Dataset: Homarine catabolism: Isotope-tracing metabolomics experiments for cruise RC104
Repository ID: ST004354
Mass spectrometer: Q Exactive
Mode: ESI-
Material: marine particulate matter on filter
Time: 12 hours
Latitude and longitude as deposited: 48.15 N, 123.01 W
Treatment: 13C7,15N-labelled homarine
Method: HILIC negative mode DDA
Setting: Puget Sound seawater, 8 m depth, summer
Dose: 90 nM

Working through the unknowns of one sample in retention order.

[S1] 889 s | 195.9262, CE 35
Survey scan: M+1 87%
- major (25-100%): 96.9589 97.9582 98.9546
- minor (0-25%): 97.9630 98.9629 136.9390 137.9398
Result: Likely inorganic or metal-containing ion. (p = 0.80)

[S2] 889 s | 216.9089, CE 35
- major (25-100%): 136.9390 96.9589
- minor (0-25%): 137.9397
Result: Likely inorganic or metal-containing ion. (p = 0.80) The spectrum may be mixed.

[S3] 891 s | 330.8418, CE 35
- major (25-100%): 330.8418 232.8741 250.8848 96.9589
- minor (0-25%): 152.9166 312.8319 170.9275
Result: Likely inorganic or metal-containing ion. (p = 0.80)

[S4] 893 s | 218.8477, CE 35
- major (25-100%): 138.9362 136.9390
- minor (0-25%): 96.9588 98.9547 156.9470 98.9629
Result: Likely inorganic or metal-containing ion. (p = 0.80) The spectrum may be mixed.

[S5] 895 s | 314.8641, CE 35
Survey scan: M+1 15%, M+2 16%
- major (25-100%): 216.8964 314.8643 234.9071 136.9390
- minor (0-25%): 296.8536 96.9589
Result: Likely inorganic or metal-containing ion. (p = 0.80)

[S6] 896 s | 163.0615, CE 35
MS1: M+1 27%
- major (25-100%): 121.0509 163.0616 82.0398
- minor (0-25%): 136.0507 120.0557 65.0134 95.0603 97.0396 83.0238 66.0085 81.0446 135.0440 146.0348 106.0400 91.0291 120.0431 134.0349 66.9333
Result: Neutral losses: HCN to 136.0507, C2H2O to 121.0509, HNCO to 120.0557. Small ions: 121.0509 C4H9O4-.

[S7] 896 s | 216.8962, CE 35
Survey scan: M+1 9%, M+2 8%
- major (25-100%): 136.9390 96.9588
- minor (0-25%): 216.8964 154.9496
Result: Likely inorganic or metal-containing ion. (p = 0.80)

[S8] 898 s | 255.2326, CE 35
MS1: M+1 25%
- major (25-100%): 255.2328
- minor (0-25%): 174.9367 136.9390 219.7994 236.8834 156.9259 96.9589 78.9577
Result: Tentative composition C16H31O2-. A better scan would help confirm this.

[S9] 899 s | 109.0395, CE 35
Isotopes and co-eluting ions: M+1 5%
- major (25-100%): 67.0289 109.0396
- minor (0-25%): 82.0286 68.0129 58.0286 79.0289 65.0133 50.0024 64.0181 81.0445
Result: Neutral losses: HCN to 82.0286, C2H2O to 67.0289.

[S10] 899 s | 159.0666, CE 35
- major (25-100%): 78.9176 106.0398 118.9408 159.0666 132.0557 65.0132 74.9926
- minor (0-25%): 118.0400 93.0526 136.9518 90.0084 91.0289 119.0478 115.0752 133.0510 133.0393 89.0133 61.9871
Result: Neutral losses: HCN to 132.0557. Small ions: 133.0510 C5H9O4-.

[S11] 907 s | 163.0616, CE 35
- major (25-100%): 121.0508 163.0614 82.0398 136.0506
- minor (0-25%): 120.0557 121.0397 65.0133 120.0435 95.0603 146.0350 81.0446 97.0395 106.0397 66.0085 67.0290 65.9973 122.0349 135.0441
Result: Neutral losses: HCN to 136.0506, C2H2O to 121.0508, HNCO to 120.0557. Small ions: 121.0508 C4H9O4-.

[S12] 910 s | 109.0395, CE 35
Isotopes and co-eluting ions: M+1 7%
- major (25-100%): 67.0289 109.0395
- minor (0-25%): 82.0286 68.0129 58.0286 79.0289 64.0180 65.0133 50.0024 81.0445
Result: Neutral losses: HCN to 82.0286, C2H2O to 67.0289.

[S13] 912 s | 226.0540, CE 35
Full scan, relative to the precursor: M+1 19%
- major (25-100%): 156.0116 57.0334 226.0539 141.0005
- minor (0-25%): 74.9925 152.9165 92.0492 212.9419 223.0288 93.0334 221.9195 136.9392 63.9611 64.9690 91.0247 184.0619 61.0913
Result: Tentative composition C10H12NO3S-. This spectrum alone may not be enough to confirm it.

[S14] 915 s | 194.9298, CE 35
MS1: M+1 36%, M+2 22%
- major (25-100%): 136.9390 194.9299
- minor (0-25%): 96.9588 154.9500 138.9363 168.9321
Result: Likely inorganic or metal-containing ion. (p = 0.80)

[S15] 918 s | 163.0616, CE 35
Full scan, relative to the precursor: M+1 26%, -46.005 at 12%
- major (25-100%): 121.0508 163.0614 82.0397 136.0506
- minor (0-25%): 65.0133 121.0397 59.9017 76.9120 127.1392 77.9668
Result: Neutral losses: HCN to 136.0506, C2H2O to 121.0508. Small ions: 121.0508 C4H9O4-.
